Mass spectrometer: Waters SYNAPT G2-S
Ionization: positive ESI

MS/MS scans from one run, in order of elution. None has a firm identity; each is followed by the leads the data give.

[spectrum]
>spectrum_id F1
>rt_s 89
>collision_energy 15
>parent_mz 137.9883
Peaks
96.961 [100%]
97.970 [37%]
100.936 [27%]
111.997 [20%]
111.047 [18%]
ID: Reads as inorganic or metal-containing ion. This scan alone may not settle the call. Estimated probability 0.78.

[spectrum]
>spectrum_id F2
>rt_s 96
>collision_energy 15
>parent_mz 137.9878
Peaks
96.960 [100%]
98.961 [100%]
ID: Reads as inorganic or metal-containing ion. Estimated probability 0.80.

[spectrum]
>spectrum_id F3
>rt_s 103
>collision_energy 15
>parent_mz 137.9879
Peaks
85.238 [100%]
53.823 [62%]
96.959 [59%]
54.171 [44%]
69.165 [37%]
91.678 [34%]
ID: Reads as inorganic or metal-containing ion. This scan alone may not settle the call. Estimated probability 0.78.

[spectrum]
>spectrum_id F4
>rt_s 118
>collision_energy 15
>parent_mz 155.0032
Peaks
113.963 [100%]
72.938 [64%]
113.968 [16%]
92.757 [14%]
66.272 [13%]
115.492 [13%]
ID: Reads as inorganic or metal-containing ion. Estimated probability 0.80.

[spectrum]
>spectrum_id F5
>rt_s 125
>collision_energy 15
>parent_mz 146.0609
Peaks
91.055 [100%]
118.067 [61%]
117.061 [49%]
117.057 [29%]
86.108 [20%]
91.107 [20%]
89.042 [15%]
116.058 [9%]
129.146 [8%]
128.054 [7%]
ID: Precursor loses CO to 118.067.

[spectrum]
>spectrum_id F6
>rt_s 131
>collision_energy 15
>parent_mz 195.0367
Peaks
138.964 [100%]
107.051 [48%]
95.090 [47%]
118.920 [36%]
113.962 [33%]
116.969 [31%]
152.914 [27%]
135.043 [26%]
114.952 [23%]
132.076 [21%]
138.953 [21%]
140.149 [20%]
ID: Reads as inorganic or metal-containing ion. This scan alone may not settle the call. Estimated probability 0.78.

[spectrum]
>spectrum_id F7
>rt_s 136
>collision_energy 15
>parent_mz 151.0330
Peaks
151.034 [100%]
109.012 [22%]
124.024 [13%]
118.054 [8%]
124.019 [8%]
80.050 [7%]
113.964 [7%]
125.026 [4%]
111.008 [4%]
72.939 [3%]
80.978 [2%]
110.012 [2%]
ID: Composition C7H7N2S+; not identified further. This scan alone may not settle the call.

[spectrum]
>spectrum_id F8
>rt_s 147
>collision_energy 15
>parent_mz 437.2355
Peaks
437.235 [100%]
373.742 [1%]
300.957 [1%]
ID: Best ion formula, uncertain: C18H38NaO10+. Another ion of the same compound would help confirm this.

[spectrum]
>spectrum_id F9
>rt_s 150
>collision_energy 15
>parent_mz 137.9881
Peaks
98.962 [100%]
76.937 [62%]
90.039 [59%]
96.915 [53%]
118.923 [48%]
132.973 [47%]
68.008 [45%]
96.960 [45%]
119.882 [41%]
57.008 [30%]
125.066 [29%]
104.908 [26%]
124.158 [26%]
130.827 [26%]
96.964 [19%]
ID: Reads as inorganic or metal-containing ion. This scan alone may not settle the call. Estimated probability 0.78.

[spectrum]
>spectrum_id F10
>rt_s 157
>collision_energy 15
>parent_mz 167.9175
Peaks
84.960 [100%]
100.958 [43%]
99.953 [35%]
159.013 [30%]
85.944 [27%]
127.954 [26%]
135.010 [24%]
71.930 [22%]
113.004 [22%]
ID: Reads as inorganic or metal-containing ion. This scan alone may not settle the call. Estimated probability 0.78.

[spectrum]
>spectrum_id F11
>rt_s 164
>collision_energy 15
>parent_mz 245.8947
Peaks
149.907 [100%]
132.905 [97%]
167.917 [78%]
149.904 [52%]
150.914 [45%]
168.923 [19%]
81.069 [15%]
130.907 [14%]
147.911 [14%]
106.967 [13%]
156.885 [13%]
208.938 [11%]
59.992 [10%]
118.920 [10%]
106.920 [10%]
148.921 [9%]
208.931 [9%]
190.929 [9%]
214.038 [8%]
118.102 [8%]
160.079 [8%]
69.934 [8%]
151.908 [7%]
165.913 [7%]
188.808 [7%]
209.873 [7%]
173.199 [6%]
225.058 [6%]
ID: Reads as inorganic or metal-containing ion. Estimated probability 0.80.

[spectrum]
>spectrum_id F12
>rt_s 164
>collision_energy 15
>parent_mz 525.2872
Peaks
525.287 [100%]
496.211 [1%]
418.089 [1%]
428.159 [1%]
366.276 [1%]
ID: Composition C22H46NaO12+; not identified further. Another ion of the same compound would help confirm this.

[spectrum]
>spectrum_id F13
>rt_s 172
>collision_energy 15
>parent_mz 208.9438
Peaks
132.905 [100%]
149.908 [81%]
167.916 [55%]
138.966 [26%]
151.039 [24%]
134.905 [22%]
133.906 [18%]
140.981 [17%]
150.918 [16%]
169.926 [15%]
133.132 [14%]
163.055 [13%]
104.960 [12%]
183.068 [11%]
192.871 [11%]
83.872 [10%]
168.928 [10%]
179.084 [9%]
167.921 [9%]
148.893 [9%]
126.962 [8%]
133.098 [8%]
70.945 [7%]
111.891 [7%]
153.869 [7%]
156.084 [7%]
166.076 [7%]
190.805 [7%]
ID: Reads as inorganic or metal-containing ion. This scan alone may not settle the call. Estimated probability 0.78.

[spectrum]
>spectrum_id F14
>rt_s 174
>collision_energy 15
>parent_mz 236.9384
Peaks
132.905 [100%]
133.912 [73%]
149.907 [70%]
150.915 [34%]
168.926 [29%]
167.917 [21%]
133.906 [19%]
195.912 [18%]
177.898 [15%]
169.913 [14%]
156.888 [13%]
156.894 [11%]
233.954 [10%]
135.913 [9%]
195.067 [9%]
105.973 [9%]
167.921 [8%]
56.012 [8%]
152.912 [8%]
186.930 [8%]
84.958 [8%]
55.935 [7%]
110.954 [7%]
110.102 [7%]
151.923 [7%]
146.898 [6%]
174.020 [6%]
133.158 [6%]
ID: Reads as inorganic or metal-containing ion. Estimated probability 0.80.

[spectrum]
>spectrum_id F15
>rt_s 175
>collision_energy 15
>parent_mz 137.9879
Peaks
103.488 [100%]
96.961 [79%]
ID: Reads as inorganic or metal-containing ion. This scan alone may not settle the call. Estimated probability 0.78.

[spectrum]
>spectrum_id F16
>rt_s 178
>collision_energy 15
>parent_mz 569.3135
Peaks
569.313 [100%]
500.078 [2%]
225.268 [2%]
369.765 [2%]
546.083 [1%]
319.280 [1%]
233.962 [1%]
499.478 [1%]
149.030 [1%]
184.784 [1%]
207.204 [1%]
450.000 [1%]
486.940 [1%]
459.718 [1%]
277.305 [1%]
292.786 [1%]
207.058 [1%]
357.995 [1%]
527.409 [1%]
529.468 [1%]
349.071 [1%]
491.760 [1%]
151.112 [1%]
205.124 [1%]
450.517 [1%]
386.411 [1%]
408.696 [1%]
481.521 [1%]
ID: Composition C24H50NaO13+; not identified further. Another ion of the same compound would help confirm this.

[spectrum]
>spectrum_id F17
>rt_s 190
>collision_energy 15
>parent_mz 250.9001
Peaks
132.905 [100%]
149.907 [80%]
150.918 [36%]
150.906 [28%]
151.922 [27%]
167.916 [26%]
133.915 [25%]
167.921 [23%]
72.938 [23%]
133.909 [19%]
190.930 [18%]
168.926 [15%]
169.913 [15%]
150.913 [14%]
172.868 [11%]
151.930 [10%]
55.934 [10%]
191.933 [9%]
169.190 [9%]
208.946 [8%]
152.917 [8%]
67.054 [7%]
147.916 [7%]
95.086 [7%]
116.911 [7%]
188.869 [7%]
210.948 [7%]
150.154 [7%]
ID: No annotation.

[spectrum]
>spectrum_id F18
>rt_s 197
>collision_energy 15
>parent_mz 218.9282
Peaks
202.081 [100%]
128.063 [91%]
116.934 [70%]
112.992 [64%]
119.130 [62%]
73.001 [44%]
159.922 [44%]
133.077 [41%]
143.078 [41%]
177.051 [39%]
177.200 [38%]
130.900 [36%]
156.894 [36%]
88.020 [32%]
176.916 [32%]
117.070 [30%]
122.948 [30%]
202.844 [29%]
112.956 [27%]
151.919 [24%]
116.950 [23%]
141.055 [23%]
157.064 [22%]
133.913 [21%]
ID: Unknown.

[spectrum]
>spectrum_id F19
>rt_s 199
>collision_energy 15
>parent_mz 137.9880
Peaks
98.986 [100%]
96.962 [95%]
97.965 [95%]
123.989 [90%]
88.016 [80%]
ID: Reads as inorganic or metal-containing ion. This scan alone may not settle the call. Estimated probability 0.78.
